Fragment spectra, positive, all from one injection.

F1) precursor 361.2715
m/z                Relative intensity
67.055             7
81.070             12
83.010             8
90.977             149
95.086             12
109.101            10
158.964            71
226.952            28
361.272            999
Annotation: The ion is C21H38NaO3+. Another ion of the same compound would help confirm this. RT = 372 s

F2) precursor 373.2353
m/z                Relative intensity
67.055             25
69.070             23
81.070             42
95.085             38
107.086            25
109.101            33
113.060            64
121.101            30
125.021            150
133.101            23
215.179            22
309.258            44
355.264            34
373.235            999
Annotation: Tentative composition C21H34NaO4+. RT = 364 s.
Peak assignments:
- 67.055: C5H7+
- 69.070: C5H9+
- 81.070: C6H9+
- 95.085: C7H11+
- 107.086: C8H11+
- 109.101: C8H13+
- 113.060: C6H9O2+
- 121.101: C9H13+
- 125.021: C4H6NaO3+
- 133.101: C10H13+
- 215.179: C16H23+ (loss of C5H11NaO4)
- 373.235: C21H34NaO4+ (precursor)

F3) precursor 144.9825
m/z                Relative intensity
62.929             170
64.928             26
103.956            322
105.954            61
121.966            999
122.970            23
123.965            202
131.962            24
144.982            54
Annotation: Likely inorganic or metal-containing ion. RT = 364 s

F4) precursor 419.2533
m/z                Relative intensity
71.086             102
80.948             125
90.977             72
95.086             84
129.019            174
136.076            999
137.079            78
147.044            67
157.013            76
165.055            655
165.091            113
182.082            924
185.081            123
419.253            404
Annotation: Small ions: 157.013 C6H5O5+, 136.076 C8H10NO+, 129.019 C5H5O4+, 95.086 C7H11+, 71.086 C5H11+. Possible markers: 136.076 (tyrosine immonium). Ranked ion formulas (unconfirmed): C23H35N2O5+ (score 0.18, explains 82%). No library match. RT = 371 s

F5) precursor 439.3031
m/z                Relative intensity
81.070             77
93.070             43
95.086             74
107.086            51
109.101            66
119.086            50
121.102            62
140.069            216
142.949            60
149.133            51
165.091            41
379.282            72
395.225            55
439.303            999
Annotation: Losses from the precursor: C2H4O2 to 379.282. Small ions: 165.091 C10H13O2+, 149.133 C11H17+, 121.102 C9H13+, 119.086 C9H11+, 109.101 C8H13+, 107.086 C8H11+, 95.086 C7H11+, 93.070 C7H9+, 81.070 C6H9+. No formula scored well. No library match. RT = 363 s

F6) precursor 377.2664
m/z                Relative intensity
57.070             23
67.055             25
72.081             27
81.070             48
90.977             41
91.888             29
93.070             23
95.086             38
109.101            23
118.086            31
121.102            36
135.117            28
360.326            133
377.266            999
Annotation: Tentative composition C21H38NaO4+. RT = 369 s.
Peak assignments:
- 57.070: C4H9+
- 67.055: C5H7+
- 81.070: C6H9+
- 93.070: C7H9+
- 95.086: C7H11+
- 109.101: C8H13+
- 121.102: C9H13+
- 135.117: C10H15+
- 377.266: C21H38NaO4+ (precursor)

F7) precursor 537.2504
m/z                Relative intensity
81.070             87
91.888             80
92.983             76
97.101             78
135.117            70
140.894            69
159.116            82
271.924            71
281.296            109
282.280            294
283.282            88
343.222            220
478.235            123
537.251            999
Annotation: Small ions: 135.117 C10H15+, 97.101 C7H13+, 81.070 C6H9+. No formula scored well. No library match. RT = 364 s

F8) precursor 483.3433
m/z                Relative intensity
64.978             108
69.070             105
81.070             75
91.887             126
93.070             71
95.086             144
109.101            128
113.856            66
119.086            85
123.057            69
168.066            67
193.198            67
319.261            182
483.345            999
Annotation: Tentative composition C26H47N2O6+. RT = 371 s.
Peak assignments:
- 69.070: C5H9+
- 81.070: C6H9+
- 93.070: C7H9+
- 95.086: C7H11+
- 109.101: C8H13+
- 119.086: C9H11+
- 168.066: C8H10NO3+
- 319.261: C16H35N2O4+ (loss of C10H12O2)
- 483.345: C26H47N2O6+ (precursor)

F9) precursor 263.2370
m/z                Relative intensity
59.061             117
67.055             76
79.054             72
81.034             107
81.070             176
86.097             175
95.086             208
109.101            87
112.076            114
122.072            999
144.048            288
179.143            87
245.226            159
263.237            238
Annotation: Losses from the precursor: H2O to 245.226. Small ions: 109.101 C8H13+, 95.086 C7H11+, 81.070 C6H9+, 81.034 C5H5O+, 79.054 C6H7+, 67.055 C5H7+, 59.061 C2H7N2+. No formula scored well. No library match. RT = 366 s

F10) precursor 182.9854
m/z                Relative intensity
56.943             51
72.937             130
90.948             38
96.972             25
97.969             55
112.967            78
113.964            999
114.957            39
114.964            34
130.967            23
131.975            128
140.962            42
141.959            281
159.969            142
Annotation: Likely inorganic or metal-containing ion. RT = 371 s

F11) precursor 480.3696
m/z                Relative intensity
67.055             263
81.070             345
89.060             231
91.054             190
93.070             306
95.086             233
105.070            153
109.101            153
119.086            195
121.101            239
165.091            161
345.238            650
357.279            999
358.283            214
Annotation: Tentative composition C28H50NO5+. This scan alone may not settle the call. RT = 373 s.
Peak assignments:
- 67.055: C5H7+
- 81.070: C6H9+
- 91.054: C7H7+
- 93.070: C7H9+
- 95.086: C7H11+
- 105.070: C8H9+
- 109.101: C8H13+
- 119.086: C9H11+
- 121.101: C9H13+
- 165.091: C10H13O2+

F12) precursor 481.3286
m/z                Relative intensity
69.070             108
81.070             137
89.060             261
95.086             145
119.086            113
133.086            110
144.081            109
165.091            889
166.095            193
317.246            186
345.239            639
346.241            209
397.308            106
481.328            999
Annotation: Small ions: 144.081 C10H10N+, 133.086 C6H13O3+, 119.086 C9H11+, 95.086 C7H11+, 89.060 C4H9O2+, 81.070 C6H9+, 69.070 C5H9+. Possible markers: 89.060 (polyethylene glycol unit). No formula scored well. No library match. RT = 367 s

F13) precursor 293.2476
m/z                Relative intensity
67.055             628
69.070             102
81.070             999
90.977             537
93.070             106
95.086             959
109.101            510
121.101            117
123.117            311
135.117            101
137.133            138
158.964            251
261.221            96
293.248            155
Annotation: Tentatively the lipid FA 18:3 methyl ester (C19H32O2, [M+H]+). RT = 370 s.
Peak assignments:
- 67.055: C5H7+
- 69.070: C5H9+
- 81.070: C6H9+
- 93.070: C7H9+
- 95.086: C7H11+ (loss of C12H22O2)
- 109.101: C8H13+ (loss of C11H20O2)
- 121.101: C9H13+ (loss of C10H20O2)
- 123.117: C9H15+ (loss of C10H18O2)
- 135.117: C10H15+ (loss of C9H18O2)
- 137.133: C10H17+ (loss of C9H16O2)
- 261.221: C18H29O+ (loss of CH4O)
- 293.248: C19H33O2+ (precursor)

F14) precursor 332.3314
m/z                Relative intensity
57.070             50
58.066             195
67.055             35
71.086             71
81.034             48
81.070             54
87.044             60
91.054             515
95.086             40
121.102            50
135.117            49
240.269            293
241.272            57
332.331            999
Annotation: [M]+ of C23H42N; probably Benzyl-dimethyl-tetradecylammonium, CCCCCCCCCCCCCC[N+](C)(C)Cc1ccccc1 or a near isomer. Likely class: Benzene and substituted derivatives. RT = 367 s.
Peak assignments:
- 57.070: C4H9+
- 58.066: C3H8N+
- 67.055: C5H7+
- 71.086: C5H11+
- 81.070: C6H9+
- 91.054: C7H7+
- 95.086: C7H11+
- 121.102: C9H13+
- 135.117: C10H15+ (loss of C13H27N)
- 240.269: C16H34N+ (loss of C7H8)
- 332.331: C23H42N+ (precursor)
Possible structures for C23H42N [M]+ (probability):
- Benzyl-dimethyl-tetradecylammonium, CCCCCCCCCCCCCC[N+](C)(C)Cc1ccccc1, p=89%
- none of these, p=11%

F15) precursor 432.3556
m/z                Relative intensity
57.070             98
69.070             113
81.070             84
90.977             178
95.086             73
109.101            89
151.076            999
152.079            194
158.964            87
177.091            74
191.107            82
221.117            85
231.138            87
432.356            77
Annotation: Tentative composition C28H47O3+. What was isolated is the M+1 isotope of that ion. RT = 371 s

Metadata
Organism or sample type: Homo sapiens
MS platform: Q Exactive
Method: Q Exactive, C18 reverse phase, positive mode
Material form: lyophilized
Material: feces
Treatment: omnivore diet
Extract: methanol-water (1:1)
Study: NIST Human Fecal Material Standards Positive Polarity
